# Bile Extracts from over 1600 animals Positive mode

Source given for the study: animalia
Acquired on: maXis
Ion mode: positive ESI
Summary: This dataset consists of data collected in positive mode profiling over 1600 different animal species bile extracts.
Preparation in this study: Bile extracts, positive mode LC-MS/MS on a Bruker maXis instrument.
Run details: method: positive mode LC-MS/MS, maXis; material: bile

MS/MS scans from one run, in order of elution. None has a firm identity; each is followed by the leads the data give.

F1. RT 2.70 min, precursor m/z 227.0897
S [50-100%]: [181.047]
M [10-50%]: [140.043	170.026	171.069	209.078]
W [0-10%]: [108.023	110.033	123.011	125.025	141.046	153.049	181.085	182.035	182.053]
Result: Best ion formula, uncertain: C11H15O5+. The call may need more than this one scan. Confidence 0.58.
Possible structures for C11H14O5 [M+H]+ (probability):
  27% COc1cc(C(=O)CCO)cc(OC)c1O
  73% other
Assigned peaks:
  181.047: C9H9O4+ (C2H6O lost)
  181.085: C10H13O3+ (CH2O2 lost)
  209.078: C11H13O4+ (H2O lost)

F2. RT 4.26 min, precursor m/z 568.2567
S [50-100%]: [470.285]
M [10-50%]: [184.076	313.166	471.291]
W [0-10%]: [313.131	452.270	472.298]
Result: Likely formula C26H43NO9S ([M+Na]+, ion C26H43NNaO9S+). Class: Steroids and steroid derivatives. Another ion of the same compound would help confirm this. Confidence 0.84.
Assigned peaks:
  313.131: C12H25O7S+
  313.166: C13H29O6S+
  470.285: C26H41NNaO5+ (H2O4S lost)
  472.298: C26H43NNaO5+ (O4S lost)

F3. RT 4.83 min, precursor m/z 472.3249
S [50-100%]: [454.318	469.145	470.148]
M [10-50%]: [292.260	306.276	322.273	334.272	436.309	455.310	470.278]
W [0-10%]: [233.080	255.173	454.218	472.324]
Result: Best ion formula, uncertain: C25H46NO7+.

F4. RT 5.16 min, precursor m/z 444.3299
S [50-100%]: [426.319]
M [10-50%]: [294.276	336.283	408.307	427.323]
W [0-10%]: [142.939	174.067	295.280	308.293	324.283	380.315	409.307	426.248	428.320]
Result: Best ion formula, uncertain: C24H46NO6+. Confidence 0.56.
Assigned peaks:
  294.276: C19H36NO+ (C5H10O5 lost)
  308.293: C20H38NO+ (C4H8O5 lost)
  380.315: C23H42NO3+ (CH2O2 + H2O lost)
  408.307: C24H42NO4+ (2 H2O lost)
  426.319: C24H44NO5+ (H2O lost)

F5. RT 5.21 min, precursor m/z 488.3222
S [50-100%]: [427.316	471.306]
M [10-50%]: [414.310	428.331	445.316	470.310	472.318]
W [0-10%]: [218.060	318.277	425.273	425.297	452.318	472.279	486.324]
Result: Losses from the precursor: H2O to 470.310, HNCO to 445.316.

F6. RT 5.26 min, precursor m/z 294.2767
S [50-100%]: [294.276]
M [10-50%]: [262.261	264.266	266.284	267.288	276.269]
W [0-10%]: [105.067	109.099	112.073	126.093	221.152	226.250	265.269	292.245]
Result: Best ion formula, uncertain: C19H36NO+. Confidence 0.69.
Assigned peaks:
  264.266: C18H34N+ (CH2O lost)
  266.284: C18H36N+ (CO lost)
  276.269: C19H34N+ (H2O lost)
  294.276: C19H36NO+ (precursor)

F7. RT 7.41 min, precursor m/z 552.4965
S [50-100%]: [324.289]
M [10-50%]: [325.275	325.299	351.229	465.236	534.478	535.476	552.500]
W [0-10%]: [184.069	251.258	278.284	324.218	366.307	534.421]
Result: Best ion formula, uncertain: C34H66NO4+.

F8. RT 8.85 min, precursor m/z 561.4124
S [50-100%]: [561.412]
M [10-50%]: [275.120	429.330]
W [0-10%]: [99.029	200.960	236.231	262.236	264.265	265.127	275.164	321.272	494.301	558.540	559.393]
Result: Best ion formula, uncertain: C34H57O6+.

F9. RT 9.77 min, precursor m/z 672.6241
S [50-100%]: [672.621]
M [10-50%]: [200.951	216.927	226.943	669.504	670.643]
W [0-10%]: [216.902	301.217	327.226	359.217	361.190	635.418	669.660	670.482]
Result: Likely inorganic or metal-containing ion. This scan alone may not settle the call. Confidence 0.73.
